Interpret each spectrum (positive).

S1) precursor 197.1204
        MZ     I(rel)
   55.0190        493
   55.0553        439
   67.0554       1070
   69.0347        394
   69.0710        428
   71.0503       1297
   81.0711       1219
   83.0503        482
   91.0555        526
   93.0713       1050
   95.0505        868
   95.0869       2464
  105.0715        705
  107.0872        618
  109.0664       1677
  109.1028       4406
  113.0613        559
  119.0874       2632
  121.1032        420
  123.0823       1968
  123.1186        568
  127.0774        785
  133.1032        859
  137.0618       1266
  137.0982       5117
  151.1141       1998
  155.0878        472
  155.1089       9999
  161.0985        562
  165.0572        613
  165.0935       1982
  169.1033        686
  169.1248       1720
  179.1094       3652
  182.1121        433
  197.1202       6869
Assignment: Precursor loses H2O to 179.1094, C2H2O to 155.1089, CH2O2 to 151.1141, C2H4O2 to 137.0982. tR 8.0 min.

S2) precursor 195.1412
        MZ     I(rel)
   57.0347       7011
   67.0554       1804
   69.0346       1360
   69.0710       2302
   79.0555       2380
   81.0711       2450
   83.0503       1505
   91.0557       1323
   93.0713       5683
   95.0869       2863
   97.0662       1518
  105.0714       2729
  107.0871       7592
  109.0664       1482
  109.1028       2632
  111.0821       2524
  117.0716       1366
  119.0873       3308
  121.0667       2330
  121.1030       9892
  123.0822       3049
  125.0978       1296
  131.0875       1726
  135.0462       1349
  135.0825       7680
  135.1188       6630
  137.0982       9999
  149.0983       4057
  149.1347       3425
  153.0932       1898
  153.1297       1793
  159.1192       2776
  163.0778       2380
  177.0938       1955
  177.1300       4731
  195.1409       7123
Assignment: Precursor loses H2O to 177.1300, 2 H2O to 159.1192, CH2O2 to 149.1347, C2H6O to 149.0983. tR 8.0 min.

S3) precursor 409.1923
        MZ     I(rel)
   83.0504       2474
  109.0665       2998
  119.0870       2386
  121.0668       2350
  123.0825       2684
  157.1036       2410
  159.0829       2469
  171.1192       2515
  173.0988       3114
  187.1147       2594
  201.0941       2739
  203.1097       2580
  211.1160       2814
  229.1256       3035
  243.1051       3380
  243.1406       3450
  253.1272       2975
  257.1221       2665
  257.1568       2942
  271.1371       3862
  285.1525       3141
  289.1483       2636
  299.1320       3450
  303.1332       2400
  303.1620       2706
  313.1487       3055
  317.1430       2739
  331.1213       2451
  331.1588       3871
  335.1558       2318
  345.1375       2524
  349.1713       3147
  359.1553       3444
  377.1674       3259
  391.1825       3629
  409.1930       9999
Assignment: Probably not a sample metabolite as such: calcium adduct ion, CaC17H36NO5Cl+. tR 8.0 min.

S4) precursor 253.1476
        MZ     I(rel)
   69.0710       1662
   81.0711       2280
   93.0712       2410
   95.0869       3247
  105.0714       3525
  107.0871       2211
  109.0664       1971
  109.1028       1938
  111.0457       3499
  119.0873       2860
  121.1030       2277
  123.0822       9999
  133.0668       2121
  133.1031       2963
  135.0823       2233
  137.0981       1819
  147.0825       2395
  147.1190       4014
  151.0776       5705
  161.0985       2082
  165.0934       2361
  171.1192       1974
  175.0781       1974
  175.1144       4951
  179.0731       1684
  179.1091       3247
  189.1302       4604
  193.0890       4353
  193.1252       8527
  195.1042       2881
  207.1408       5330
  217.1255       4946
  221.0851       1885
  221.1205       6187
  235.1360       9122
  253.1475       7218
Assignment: Precursor loses H2O to 235.1360, CH4O to 221.1205, 2 H2O to 217.1255, CH2O2 to 207.1408. tR 8.1 min.

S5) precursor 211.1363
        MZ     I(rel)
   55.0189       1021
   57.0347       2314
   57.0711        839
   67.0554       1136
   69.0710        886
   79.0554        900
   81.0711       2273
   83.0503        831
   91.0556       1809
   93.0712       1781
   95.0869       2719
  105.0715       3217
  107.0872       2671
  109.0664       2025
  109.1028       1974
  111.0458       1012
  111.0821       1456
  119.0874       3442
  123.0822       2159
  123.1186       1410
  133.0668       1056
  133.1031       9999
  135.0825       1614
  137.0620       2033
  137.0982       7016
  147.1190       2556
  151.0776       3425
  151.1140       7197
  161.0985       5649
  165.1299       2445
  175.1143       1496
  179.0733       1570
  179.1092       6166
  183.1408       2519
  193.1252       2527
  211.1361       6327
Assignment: Precursor loses H2O to 193.1252, CO to 183.1408, CH4O to 179.1092, C2H4O2 to 151.1140. tR 8.1 min.

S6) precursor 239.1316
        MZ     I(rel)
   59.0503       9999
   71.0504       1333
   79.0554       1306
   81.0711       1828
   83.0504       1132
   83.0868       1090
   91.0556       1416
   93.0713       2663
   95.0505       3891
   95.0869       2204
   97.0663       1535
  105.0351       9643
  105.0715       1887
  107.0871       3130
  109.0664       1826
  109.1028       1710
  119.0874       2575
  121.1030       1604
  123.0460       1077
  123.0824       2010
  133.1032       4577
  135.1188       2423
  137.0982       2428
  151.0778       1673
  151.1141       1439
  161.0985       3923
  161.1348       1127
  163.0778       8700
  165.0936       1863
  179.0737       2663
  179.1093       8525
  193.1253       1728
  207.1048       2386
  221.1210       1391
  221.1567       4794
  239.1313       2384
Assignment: Precursor loses H2O to 221.1210, CH4O to 207.1048, CH2O2 to 193.1253, C2H4O2 to 179.1093. tR 8.1 min.

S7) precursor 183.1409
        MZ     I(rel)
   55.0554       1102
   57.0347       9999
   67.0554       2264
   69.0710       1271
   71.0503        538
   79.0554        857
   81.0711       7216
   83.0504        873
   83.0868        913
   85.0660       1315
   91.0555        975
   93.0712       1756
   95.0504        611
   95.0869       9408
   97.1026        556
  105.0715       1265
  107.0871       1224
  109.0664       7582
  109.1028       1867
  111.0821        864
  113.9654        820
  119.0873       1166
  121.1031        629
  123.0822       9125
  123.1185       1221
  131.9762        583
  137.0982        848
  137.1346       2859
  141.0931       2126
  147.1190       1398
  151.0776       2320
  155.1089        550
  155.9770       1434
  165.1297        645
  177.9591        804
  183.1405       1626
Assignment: Precursor loses 2 H2O to 147.1190, C3H6 to 141.0931, CH2O2 to 137.1346. tR 8.1 min.

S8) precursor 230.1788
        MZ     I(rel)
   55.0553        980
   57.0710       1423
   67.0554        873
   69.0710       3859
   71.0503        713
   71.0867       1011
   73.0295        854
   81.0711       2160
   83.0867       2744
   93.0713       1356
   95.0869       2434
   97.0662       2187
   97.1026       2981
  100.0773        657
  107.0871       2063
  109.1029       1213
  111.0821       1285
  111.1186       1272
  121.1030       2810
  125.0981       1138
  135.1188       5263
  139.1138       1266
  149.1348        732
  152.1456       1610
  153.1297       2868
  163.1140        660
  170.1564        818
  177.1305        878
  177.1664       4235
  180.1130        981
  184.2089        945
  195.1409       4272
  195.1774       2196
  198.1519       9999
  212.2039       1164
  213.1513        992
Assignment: Precursor loses CH4O to 198.1519, H2O + NH3 to 195.1409. tR 8.1 min.

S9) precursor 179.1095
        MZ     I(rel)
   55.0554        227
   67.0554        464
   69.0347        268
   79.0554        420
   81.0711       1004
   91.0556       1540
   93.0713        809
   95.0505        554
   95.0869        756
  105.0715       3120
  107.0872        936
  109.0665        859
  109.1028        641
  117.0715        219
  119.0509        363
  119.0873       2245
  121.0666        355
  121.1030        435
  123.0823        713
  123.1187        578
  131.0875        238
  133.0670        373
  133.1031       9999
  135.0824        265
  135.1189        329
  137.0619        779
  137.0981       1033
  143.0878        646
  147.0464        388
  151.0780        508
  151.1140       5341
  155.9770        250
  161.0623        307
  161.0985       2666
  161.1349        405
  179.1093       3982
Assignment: Precursor loses H2O to 161.0985, CO to 151.1140, CH2O2 to 133.1031, C2H4O2 to 119.0873. tR 8.1 min.

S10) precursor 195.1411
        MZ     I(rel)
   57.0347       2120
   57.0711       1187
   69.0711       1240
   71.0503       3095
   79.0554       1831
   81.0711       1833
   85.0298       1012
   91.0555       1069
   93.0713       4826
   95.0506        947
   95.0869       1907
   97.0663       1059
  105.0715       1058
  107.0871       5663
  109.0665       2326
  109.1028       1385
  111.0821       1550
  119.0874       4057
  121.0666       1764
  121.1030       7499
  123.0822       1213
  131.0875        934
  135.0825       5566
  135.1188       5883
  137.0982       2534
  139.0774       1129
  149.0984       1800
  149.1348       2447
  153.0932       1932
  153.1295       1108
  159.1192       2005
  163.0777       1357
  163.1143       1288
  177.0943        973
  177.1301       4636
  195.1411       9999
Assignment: Precursor loses H2O to 177.1301, 2 H2O to 159.1192, CH2O2 to 149.1348, C2H4O2 to 135.1188. tR 8.1 min.

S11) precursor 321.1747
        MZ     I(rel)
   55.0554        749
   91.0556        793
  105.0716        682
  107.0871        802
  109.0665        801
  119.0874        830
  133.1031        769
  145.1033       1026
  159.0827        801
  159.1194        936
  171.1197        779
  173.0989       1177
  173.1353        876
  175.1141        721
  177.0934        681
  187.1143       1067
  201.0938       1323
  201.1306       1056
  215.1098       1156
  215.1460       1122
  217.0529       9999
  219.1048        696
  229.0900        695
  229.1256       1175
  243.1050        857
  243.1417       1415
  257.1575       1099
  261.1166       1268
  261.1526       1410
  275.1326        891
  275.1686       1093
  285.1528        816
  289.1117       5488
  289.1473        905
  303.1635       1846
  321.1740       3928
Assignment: Precursor loses H2O to 303.1635, CH2O2 to 275.1686, C2H4O2 to 261.1526, CH2O2 + H2O to 257.1575. tR 8.1 min.

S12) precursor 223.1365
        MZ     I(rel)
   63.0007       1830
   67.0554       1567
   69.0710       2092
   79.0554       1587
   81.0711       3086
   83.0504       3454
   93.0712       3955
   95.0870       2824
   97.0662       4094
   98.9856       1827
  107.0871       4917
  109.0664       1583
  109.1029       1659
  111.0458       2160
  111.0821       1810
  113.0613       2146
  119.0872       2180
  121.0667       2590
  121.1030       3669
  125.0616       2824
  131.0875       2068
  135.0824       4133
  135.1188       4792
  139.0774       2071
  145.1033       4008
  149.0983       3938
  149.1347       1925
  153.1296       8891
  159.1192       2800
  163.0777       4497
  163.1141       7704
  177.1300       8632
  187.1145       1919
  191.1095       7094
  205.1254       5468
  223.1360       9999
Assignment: Precursor loses H2O to 205.1254, CH4O to 191.1095, 2 H2O to 187.1145, CH2O2 to 177.1300. tR 8.2 min.

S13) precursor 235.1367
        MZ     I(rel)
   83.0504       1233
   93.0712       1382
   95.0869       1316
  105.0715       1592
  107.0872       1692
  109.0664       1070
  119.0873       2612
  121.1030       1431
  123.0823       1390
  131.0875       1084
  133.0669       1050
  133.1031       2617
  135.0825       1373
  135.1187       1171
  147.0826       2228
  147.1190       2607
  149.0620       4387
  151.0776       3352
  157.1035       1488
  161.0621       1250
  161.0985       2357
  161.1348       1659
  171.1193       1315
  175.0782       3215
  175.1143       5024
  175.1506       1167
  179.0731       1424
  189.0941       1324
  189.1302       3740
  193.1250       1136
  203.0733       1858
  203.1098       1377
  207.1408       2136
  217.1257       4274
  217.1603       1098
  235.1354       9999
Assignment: Precursor loses H2O to 217.1257, CO to 207.1408, CH2O2 to 189.1302, C2H4O2 to 175.1143. tR 8.2 min.

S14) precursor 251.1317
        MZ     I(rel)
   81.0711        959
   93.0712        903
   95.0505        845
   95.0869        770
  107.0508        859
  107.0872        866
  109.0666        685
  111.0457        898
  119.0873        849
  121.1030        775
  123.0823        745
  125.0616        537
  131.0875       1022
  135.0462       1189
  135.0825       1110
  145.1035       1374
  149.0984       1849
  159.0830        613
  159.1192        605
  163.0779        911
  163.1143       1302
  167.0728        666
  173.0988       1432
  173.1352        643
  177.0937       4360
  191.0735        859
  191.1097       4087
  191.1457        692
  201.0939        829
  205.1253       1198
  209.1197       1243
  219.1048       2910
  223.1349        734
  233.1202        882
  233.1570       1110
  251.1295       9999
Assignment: Precursor loses H2O to 233.1202, CH4O to 219.1048, CH2O2 to 205.1253, C2H4O2 to 191.1097. tR 8.2 min.

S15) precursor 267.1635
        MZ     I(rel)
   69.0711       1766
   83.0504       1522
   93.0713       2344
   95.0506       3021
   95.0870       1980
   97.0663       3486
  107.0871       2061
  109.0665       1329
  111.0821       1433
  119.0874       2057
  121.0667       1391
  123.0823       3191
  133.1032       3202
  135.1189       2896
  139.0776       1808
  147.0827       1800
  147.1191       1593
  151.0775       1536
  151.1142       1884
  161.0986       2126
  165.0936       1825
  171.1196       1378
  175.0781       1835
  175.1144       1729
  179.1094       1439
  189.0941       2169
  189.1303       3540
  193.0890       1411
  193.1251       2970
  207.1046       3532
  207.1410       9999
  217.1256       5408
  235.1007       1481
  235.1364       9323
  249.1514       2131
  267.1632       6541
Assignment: Precursor loses CH4O to 235.1364. tR 8.3 min.

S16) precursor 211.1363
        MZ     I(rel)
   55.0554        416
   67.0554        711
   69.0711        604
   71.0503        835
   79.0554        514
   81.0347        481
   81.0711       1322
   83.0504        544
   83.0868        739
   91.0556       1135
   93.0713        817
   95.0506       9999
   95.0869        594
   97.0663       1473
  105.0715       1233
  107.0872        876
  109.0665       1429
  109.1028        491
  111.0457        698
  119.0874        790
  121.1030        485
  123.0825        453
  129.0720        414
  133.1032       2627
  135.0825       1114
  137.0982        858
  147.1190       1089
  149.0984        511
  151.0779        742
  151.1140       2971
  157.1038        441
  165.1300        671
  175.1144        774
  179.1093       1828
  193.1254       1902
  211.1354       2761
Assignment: Precursor loses H2O to 193.1254, CH4O to 179.1093, C2H4O2 to 151.1140. tR 8.3 min.

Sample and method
Source given for the study: environmental samples
Preparation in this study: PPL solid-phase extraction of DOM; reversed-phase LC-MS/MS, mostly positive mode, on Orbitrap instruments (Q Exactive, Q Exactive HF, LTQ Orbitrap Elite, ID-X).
Run details: material: marine dissolved organic matter, PPL extract; extract: PPL solid-phase extraction; method: laboratory 16
Project: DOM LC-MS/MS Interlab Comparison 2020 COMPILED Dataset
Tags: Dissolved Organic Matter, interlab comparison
